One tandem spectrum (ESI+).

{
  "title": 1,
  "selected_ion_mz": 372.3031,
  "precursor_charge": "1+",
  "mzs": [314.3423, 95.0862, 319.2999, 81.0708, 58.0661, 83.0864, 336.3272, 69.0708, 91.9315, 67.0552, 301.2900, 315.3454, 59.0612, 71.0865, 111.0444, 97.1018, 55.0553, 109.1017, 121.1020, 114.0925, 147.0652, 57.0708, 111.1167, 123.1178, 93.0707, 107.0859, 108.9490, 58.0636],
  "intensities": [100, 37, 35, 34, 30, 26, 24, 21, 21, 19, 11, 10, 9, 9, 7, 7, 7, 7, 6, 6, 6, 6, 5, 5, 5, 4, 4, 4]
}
Mass differences fit HCl to 336.3272. Small ions: 123.1178 C9H15+, 121.1020 C9H13+, 114.0925 C6H12NO+, 111.1167 C8H15+, 109.1017 C8H13+, 97.1018 C7H13+, 95.0862 C7H11+, 83.0864 C6H11+, 81.0708 C6H9+, 71.0865 C5H11+, 69.0708 C5H9+, 67.0552 C5H7+, 59.0612 C2H7N2+, 58.0661 C3H8N+, 57.0708 C4H9+, 55.0553 C4H7+. No confident formula. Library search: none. RT 6.1 min.

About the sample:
Source: Homo sapiens
Mass spectrometer: Q-Exactive
Preparation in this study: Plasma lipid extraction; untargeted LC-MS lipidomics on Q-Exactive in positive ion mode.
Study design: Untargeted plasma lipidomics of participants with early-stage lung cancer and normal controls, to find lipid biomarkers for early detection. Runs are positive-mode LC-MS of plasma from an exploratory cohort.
Method: positive mode LC-MS, Q-Exactive
Material: plasma
Clinical group: early-stage lung cancer
Title: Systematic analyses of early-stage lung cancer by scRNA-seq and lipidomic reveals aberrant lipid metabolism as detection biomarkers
